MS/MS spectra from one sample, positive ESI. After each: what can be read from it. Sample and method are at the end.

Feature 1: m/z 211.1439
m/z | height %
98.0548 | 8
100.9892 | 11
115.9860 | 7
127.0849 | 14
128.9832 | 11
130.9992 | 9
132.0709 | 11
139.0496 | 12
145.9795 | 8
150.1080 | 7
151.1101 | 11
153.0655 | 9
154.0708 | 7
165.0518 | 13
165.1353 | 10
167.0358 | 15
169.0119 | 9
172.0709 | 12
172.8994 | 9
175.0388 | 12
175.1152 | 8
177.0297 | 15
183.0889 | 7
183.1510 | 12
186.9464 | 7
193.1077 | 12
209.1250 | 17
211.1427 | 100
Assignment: Best ion formula, uncertain: C11H19N2O2+. A better scan would help confirm this. Retention 3.6 min.

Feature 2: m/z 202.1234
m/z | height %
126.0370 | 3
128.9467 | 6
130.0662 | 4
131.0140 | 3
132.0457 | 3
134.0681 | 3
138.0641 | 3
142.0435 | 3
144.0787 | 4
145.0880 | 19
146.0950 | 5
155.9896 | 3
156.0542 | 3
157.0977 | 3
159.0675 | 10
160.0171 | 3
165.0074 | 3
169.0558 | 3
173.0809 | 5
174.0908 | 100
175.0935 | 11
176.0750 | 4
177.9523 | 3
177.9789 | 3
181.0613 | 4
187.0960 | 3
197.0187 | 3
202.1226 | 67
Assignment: Likely formula C13H15NO ([M+H]+, ion C13H16NO+). A better scan would help confirm this. (p = 0.79). Retention 3.8 min.
Structure candidates, most likely first: 0.13 6-ethoxy-2,4-dimethylquinoline, CCOc1ccc2nc(C)cc(C)c2c1 as [M+H]+; 0.04 4-ethoxy-1,6-dimethylquinolin-1-ium, CCOc1cc[n+](C)c2ccc(C)cc12 as [M]+; 0.83 none of these
Fragment ions: 130.0662: C9H8N+ loss of C4H8O; 144.0787: C10H10N+ loss of C3H6O; 146.0950: C10H12N+ loss of C3H4O; 174.0908: C11H12NO+ loss of C2H4; 202.1226: precursor

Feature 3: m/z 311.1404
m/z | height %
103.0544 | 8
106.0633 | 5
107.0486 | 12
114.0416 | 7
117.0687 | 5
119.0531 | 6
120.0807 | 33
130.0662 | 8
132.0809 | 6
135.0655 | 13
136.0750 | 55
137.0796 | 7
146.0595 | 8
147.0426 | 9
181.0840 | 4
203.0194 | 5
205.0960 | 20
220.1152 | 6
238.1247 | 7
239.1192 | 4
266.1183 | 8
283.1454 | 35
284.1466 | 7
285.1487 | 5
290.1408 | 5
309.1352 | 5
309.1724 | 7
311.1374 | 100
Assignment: Best ion formula, uncertain: C18H19N2O3+. (p = 0.57). Retention 4.0 min.
Structure candidates, most likely first: 0.19 cyclo(L-Tyr-Phe), O=C1NC(Cc2ccc(O)cc2)C(=O)NC1Cc1ccccc1 as [M+H]+; 0.07 Tyr-Phe, NC(Cc1ccc(O)cc1)C(=O)NC(Cc1ccccc1)C(=O)O as [M+H-H2O]+; 0.74 none of these
Fragment ions: 103.0544: C8H7+; 106.0633: C7H8N+; 107.0486: C7H7O+; 117.0687: C9H9+; 120.0807: C8H10N+; 130.0662: C9H8N+; 132.0809: C9H10N+; 136.0750: C8H10NO+; 146.0595: C9H8NO+; 147.0426: C9H7O2+; 181.0840: C10H13O3+; 205.0960: C11H13N2O2+; 238.1247: C16H16NO+ loss of C2H3NO2; 239.1192: C15H15N2O+ loss of C3H4O2; 266.1183: C17H16NO2+ loss of CH3NO; 283.1454: C17H19N2O2+ loss of CO; 311.1374: precursor

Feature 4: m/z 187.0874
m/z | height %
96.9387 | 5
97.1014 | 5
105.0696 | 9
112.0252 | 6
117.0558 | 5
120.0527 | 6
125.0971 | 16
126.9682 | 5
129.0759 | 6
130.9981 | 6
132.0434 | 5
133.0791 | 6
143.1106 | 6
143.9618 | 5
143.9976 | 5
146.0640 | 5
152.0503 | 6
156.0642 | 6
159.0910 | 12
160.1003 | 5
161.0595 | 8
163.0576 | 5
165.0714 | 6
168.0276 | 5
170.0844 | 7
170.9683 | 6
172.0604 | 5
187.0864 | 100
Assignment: Precursor loses CO to 159.0910, H2O + NH3 to 152.0503. Small ions: 97.1014 C7H13+. No confident formula. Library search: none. Retention 4.3 min.

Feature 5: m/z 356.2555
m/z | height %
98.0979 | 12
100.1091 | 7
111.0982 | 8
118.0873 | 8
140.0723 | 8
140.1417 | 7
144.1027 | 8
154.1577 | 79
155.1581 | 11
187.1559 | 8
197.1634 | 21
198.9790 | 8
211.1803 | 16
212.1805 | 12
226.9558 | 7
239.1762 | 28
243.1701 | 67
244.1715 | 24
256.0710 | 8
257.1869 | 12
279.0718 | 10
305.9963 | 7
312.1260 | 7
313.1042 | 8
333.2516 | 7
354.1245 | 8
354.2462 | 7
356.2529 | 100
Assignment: Small ions: 154.1577 C10H20N+, 140.1417 C9H18N+, 118.0873 C5H12NO2+, 98.0979 C6H12N+. Ranked ion formulas (unconfirmed): C18H34N3O4+, score 0.27. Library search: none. Retention 4.4 min.

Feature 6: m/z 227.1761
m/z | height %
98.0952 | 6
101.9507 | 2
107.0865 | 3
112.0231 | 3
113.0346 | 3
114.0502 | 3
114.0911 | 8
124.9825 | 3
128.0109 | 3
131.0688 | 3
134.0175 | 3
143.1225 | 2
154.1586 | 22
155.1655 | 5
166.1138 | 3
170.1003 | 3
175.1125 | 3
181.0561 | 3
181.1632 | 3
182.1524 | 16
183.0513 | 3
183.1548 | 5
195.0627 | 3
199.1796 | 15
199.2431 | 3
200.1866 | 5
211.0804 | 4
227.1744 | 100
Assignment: Best ion formula, uncertain: C12H23N2O2+. Retention 4.6 min.

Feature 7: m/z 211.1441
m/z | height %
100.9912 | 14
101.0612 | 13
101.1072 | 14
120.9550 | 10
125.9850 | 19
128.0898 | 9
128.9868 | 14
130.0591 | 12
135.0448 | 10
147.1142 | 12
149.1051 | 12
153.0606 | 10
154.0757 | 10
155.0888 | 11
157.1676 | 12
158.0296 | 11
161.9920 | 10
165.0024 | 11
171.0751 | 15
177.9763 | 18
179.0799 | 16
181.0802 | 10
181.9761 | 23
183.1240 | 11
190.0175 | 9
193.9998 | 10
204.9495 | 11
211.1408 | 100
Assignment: Small ions: 101.1072 C5H13N2+, 101.0612 C5H9O2+. No confident formula. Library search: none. Retention 5.7 min.

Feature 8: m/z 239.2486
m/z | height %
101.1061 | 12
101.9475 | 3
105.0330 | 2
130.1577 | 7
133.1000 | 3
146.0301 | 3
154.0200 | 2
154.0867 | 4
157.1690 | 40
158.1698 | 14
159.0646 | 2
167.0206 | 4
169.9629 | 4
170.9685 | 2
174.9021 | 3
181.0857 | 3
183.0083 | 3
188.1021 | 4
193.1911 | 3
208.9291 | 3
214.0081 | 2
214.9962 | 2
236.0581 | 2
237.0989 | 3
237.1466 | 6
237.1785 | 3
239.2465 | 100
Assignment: Likely formula C15H30N2 ([M+H]+, ion C15H31N2+). A better scan would help confirm this. (p = 0.81). Retention 6.2 min.
Structure candidates for C15H30N2 [M+H]+, most likely first: 0.16 CCCCN(C=NC1CCCCC1)CCCC (in silico); 0.84 none of these
Fragment ions: 101.1061: C5H13N2+; 130.1577: C8H20N+; 157.1690: C9H21N2+ loss of C6H10; 239.2465: precursor

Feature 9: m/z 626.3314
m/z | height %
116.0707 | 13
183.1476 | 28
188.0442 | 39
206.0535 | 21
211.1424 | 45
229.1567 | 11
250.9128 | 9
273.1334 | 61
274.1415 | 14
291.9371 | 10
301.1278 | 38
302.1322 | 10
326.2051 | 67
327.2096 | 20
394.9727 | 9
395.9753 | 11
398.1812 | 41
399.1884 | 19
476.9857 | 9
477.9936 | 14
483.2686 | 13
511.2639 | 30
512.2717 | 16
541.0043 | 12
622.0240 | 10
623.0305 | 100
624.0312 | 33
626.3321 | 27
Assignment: Likely formula C31H43N7O7 ([M+H]+, ion C31H44N7O7+). (p = 0.94). Retention 6.6 min.
Fragment ions: 116.0707: C5H10NO2+; 183.1476: C10H19N2O+; 188.0442: C9H6N3O2+; 211.1424: C11H19N2O2+; 626.3321: precursor

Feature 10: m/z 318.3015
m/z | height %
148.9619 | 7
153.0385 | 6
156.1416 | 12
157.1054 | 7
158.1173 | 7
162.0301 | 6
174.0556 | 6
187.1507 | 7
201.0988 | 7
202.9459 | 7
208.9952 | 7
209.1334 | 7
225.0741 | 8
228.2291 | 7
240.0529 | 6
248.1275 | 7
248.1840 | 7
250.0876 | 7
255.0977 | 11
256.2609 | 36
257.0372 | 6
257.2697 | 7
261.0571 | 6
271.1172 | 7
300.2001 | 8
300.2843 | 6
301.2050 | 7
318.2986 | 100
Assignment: Best ion formula, uncertain: C18H40NO3+. Retention 7.1 min.

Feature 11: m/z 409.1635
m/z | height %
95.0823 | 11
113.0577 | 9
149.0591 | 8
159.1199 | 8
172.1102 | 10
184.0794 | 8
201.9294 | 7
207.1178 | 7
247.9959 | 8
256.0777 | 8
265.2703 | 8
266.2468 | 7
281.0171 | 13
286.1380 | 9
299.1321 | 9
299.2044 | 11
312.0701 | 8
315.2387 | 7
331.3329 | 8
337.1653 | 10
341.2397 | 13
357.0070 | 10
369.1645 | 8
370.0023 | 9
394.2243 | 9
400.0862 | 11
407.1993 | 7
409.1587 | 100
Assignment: The ion is C22H26NaO6+. This ion alone may not settle the call. Retention 7.3 min.

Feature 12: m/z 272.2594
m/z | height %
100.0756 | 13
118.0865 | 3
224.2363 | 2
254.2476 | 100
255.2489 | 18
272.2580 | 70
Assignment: Likely formula C16H33NO2 ([M+H]+, ion C16H34NO2+). (p = 0.80). Retention 7.3 min.
Structure candidates for C16H33NO2 [M+H]+, most likely first: 0.11 CCCCCCCCCCCCN1CCOC(O)C1 (in silico); 0.89 none of these
Fragment ions: 100.0756: C5H10NO+; 254.2476: C16H32NO+ loss of H2O; 272.2580: precursor

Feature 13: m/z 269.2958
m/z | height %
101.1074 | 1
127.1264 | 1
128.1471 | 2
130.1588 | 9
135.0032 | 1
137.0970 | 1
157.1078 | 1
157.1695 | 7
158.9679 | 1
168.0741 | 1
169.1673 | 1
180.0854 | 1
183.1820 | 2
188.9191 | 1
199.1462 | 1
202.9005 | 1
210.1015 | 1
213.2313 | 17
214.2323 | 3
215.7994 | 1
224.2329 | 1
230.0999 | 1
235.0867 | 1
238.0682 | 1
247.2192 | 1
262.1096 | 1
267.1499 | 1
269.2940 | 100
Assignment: Best ion formula, uncertain: C17H37N2+. (p = 0.54). Retention 7.6 min.
Fragment ions: 101.1074: C5H13N2+; 130.1588: C8H20N+; 157.1695: C9H21N2+; 213.2313: C13H29N2+ loss of C4H8; 269.2940: precursor

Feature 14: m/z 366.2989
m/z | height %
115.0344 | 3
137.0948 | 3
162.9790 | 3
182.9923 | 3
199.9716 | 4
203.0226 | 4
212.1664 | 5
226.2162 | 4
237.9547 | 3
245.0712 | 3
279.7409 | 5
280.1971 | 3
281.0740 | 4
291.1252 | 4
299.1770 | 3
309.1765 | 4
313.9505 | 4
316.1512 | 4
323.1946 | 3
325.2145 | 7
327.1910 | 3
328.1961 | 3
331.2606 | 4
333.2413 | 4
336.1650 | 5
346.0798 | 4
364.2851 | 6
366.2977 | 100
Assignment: The ion is C20H41NNaO3+. This ion alone may not settle the call. Retention 8.7 min.

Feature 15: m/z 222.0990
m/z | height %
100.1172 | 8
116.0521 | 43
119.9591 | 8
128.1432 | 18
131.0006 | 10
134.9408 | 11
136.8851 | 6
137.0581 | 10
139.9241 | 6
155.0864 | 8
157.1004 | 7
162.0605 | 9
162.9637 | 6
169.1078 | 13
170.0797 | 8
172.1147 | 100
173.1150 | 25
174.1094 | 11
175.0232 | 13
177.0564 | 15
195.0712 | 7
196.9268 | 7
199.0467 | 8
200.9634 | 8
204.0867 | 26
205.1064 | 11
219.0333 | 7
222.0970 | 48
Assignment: Best ion formula, uncertain: C9H20NOS2+. A better scan would help confirm this. (p = 0.70). Retention 8.9 min.
Structure candidates for C9H19NOS2 [M+H]+, most likely first: 0.34 hydroxy N,N-dibutylcarbamodithioate, CCCCN(CCCC)C(=S)SO; 0.66 none of these
Fragment ions: 116.0521: C5H10NS+; 128.1432: C8H18N+ loss of CH2OS2; 172.1147: C9H18NS+ loss of H2OS; 204.0867: C9H18NS2+ loss of H2O; 222.0970: precursor

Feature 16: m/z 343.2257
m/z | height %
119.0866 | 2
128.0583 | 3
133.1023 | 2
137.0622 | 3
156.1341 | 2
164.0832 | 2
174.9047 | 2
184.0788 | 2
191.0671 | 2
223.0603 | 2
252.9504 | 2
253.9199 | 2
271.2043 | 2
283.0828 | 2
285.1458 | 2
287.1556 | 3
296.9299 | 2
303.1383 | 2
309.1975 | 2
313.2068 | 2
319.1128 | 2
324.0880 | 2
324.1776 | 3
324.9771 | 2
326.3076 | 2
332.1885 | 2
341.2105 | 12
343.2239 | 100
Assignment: Best ion formula, uncertain: C20H32NaO3+. This ion alone may not settle the call. Retention 9.0 min.

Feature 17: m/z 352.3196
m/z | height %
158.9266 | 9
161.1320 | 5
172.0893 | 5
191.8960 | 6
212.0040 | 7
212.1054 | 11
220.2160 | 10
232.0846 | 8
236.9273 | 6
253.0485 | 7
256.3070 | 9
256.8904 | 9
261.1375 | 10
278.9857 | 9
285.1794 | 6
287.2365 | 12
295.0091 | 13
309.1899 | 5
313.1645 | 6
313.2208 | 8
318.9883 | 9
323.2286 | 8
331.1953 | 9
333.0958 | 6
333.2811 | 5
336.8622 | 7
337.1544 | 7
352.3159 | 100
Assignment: Best ion formula, uncertain: C22H42NO2+. This ion alone may not settle the call. Retention 9.1 min.

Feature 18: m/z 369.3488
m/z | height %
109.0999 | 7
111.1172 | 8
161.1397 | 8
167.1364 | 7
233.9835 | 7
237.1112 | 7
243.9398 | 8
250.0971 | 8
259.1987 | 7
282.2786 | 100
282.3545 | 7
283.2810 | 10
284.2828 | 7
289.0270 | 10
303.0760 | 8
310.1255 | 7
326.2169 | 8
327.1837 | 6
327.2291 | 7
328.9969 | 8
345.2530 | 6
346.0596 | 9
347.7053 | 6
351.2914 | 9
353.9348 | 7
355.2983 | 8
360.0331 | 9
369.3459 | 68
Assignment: Best ion formula, uncertain: C22H45N2O2+. (p = 0.79). Retention 9.1 min.
Structure candidates for C22H44N2O2 [M+H]+, most likely first: 0.18 N-(2-morpholin-4-ylethyl)hexadecanamide, CCCCCCCCCCCCCCCC(=O)NCCN1CCOCC1; 0.03 N-(1-amino-2-hydroxybutan-2-yl)octadec-9-enamide, CCCCCCCCC=CCCCCCCCC(=O)NC(O)(CC)CN; 0.79 none of these
Fragment ions: 109.0999: C8H13+; 111.1172: C8H15+; 282.2786: C18H36NO+ loss of C4H9NO; 369.3459: precursor

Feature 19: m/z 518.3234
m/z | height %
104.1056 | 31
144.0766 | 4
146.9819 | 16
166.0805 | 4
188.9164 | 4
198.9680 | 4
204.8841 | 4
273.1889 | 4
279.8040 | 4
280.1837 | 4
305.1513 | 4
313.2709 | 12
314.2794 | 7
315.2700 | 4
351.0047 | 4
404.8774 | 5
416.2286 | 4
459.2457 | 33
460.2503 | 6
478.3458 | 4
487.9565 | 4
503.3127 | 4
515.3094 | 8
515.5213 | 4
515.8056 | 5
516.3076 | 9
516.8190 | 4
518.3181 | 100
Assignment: Probably LPC 16:0, C24H50NO7P, as [M+Na]+. (p = 0.72). Retention 9.2 min.
Fragment ions: 104.1056: C5H14NO+; 146.9819: C2H5NaO4P+; 313.2709: C19H37O3+; 315.2700: C22H35O+; 459.2457: C21H41NaO7P+ loss of C3H9N; 518.3181: precursor

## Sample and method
Source given for the study: mixed oral bacterial isolates
Mass spectrometer: maXis
Material: biofilm extract
Data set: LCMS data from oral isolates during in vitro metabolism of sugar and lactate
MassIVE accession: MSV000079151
